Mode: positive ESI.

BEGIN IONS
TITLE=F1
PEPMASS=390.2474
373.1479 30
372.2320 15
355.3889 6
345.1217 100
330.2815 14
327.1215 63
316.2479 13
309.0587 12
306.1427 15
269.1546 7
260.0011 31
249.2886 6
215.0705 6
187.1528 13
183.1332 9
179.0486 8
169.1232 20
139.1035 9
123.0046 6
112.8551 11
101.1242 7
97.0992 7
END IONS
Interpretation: Mass differences fit C2H2O3 to 316.2479. tR 0.4 min.

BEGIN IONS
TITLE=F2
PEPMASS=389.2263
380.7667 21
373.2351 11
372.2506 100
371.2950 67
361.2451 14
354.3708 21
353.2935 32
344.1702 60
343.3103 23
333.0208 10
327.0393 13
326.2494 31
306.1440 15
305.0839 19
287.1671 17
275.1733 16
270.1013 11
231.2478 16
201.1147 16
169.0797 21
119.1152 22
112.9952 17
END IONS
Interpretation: Mass differences fit C2H7N to 344.1702. tR 0.8 min.

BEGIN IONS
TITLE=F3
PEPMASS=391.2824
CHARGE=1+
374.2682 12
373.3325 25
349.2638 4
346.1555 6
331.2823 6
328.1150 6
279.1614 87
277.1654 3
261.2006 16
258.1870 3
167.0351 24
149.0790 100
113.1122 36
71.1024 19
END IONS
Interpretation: Tentative composition C24H39O4+. Some main peaks are unassigned, so the spectrum may be mixed. tR 1.4 min.

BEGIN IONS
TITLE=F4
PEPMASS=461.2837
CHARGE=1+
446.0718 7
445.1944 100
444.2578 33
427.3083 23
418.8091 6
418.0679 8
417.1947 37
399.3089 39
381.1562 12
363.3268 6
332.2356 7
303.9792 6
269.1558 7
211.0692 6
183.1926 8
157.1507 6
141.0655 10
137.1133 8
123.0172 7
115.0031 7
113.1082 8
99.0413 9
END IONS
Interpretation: Mass differences fit NH3 to 444.2578. Low-mass fragments fit 141.0655 C6H9N2O2+. tR 1.5 min.

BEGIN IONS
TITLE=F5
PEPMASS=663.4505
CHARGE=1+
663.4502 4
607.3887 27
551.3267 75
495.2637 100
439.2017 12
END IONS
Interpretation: Likely Tris(2,4-di-tert-butylphenyl)phosphate, CC(C)(C)c1ccc(OP(=O)(Oc2ccc(C(C)(C)C)cc2C(C)(C)C)Oc2ccc(C(C)(C)C)cc2C(C)(C)C)c(C(C)(C)C)c1 or a close isomer (C42H63O4P, [M+H]+). Class: Organic phosphoric acids and derivatives. (p = 0.75). tR 1.6 min.
Assigned peaks: 439.2017 C26H32O4P+; 495.2637 C30H40O4P+; 551.3267 C34H48O4P+; 607.3887 C38H56O4P+ (C4H8 lost); 663.4502 C42H64O4P+ (precursor)
Candidates for C42H63O4P [M+H]+, with the chance of each: Tris(2,4-di-tert-butylphenyl)phosphate, CC(C)(C)c1ccc(OP(=O)(Oc2ccc(C(C)(C)C)cc2C(C)(C)C)Oc2ccc(C(C)(C)C)cc2C(C)(C)C)c(C(C)(C)C)c1: 40%; tris(3,5-ditert-butylphenyl) phosphate, CC(C)(C)c1cc(OP(=O)(Oc2cc(C(C)(C)C)cc(C(C)(C)C)c2)Oc2cc(C(C)(C)C)cc(C(C)(C)C)c2)cc(C(C)(C)C)c1: 4%; none of these: 56%

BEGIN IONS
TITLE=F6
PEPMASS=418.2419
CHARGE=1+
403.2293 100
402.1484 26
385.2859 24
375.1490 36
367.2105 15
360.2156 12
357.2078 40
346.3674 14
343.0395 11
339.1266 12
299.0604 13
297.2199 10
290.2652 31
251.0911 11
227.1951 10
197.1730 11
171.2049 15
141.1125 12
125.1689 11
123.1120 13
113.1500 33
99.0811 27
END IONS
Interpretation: Low-mass fragments fit 141.1125 C6H13N4+. tR 1.6 min.

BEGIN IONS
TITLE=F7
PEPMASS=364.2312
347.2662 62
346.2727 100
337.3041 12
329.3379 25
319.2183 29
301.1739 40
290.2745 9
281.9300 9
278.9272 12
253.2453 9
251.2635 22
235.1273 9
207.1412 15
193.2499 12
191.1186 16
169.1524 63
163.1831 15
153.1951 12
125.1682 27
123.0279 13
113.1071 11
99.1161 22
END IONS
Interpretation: Low-mass fragments fit 113.1071 C6H13N2+, 99.1161 C7H15+. tR 1.7 min.

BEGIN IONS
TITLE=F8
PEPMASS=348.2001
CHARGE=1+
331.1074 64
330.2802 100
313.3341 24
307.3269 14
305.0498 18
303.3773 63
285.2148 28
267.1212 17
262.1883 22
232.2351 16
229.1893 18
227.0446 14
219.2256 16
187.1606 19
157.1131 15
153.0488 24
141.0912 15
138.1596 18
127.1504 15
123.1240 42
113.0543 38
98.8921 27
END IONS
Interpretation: Low-mass fragments fit 141.0912 C8H13O2+. tR 2.1 min.

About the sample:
Source: Homo sapiens
Instrument: LTQ Orbitrap Velos
Study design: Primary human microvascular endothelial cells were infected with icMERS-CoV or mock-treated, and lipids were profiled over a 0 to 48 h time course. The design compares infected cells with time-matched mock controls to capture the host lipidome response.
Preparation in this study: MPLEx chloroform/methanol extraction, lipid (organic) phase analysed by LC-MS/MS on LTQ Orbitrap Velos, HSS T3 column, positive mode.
Time: 48 h
Material: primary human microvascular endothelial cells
Treatment: mock infection
Extract: MPLEx chloroform phase (lipids)
Method: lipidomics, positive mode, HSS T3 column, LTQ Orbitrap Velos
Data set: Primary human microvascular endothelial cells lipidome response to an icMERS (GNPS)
